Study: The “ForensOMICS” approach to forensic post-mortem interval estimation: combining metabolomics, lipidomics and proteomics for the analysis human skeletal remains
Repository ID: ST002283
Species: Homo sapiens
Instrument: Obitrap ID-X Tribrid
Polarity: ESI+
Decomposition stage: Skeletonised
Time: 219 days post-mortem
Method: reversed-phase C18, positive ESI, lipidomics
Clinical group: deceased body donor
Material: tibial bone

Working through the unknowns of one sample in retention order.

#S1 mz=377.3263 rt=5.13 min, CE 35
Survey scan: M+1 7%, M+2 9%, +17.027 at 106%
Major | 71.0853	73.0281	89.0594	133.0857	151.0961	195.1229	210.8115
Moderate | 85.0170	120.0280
Likely formula C21H44O5 ([M+H]+, ion C21H45O5+). Likely class: Organooxygen compounds. (p = 0.83).
Candidates for C21H44O5 [M+H]+, with the chance of each: 0.30 2-[2-[2-(2-tridecoxyethoxy)ethoxy]ethoxy]ethanol, CCCCCCCCCCCCCOCCOCCOCCOCCO | 0.70 not listed
Peaks: 195.1229 C8H19O5+ | 151.0961 C6H15O4+ | 73.0281 C3H5O2+ | 71.0853 C5H11+

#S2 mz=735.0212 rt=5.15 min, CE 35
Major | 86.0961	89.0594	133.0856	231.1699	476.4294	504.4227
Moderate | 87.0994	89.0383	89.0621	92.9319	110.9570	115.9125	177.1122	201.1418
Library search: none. Formula: undetermined. Low-mass fragments fit 89.0594 C4H9O2+, 89.0383 C7H5+, 86.0961 C5H12N+. The spectrum may be mixed.

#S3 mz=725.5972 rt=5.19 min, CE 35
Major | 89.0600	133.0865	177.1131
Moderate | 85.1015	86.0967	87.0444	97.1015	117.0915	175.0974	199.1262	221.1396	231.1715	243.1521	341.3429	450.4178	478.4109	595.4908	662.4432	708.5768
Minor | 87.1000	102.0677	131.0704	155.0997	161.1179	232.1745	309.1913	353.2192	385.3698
Likely formula C40H74N4O6 ([M+NH4]+, ion C40H78N5O6+). What was isolated is the M+1 isotope of that ion. (p = 0.74) The spectrum may be mixed.

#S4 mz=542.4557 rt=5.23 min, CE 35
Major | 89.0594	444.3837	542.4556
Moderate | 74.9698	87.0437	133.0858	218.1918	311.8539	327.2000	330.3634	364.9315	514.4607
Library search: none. Formula: undetermined. Mass differences fit CO to 514.4607. Low-mass fragments fit 89.0594 C4H9O2+, 87.0437 C4H7O2+.

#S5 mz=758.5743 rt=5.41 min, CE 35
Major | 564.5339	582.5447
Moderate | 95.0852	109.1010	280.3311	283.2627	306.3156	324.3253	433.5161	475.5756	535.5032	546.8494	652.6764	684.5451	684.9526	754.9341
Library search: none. Formula candidates: C40H81NNaO10+ 0.19; C42H80NO10+ 0.09. Low-mass fragments fit 109.1010 C8H13+, 95.0852 C7H11+.

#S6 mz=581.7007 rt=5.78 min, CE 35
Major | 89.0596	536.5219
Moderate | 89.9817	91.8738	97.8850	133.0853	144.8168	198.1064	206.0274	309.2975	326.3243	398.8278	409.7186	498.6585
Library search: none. Formula: undetermined. Low-mass fragments fit 89.0596 C4H9O2+.

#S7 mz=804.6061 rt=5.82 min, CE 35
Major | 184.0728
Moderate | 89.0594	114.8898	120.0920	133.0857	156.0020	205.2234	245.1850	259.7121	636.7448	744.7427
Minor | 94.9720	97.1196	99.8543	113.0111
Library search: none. Formula: undetermined. Low-mass fragments fit 89.0594 C4H9O2+. The spectrum may be mixed.

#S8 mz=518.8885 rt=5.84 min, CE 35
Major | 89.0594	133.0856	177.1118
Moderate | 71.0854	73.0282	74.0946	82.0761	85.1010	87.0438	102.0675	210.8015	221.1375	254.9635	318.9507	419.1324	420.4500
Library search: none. Formula: undetermined. Low-mass fragments fit 89.0594 C4H9O2+, 87.0438 C4H7O2+, 85.1010 C6H13+, 73.0282 C3H5O2+, 71.0854 C5H11+.

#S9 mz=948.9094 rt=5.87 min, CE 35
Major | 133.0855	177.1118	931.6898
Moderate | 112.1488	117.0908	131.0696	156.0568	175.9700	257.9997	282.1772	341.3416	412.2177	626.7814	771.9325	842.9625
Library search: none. Formula: undetermined. Low-mass fragments fit 131.0696 C6H11O3+, 117.0908 C6H13O2+.

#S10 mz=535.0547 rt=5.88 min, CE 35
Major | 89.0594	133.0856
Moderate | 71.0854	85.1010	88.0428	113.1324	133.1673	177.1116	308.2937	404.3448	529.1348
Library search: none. Formula candidates: C19H19O18+ 0.57; C28H17NaO8P+ 0.18; C23H21O11P2+ 0.17. If right, neutral C19H18O18, [M+H]+. If C19H19O18+: fragment formulas: 89.0594 C4H9O2+, 71.0854 C5H11+.

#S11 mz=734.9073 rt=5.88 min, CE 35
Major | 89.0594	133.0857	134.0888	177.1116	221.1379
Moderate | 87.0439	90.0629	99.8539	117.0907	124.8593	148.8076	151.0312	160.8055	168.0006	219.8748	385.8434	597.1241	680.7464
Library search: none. Formula: undetermined. Low-mass fragments fit 117.0907 C6H13O2+, 89.0594 C4H9O2+, 87.0439 C4H7O2+.

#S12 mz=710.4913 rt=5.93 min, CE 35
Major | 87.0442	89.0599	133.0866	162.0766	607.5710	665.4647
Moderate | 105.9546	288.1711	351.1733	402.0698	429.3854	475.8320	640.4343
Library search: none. Formula: undetermined. Low-mass fragments fit 162.0766 C7H8N5+, 89.0599 C4H9O2+, 87.0442 C4H7O2+.

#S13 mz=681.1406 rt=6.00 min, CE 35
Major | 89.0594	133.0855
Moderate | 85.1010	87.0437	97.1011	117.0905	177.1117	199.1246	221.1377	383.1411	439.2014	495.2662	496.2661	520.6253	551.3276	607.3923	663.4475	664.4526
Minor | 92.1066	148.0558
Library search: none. Formula: undetermined. Low-mass fragments fit 117.0905 C6H13O2+, 97.1011 C7H13+, 89.0594 C4H9O2+, 87.0437 C4H7O2+, 85.1010 C6H13+. The spectrum may be mixed.

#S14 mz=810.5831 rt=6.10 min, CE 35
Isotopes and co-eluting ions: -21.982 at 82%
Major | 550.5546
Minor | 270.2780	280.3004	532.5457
Likely the lipid PI-Cer 36:0;O2 (C42H84NO11P, [M+H]+). (p = 0.80).
Peaks: 550.5546 C36H72NO2+

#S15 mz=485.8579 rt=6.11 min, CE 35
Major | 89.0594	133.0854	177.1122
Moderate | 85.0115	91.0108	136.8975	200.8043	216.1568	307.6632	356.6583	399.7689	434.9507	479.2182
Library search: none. Formula: undetermined. Low-mass fragments fit 89.0594 C4H9O2+.
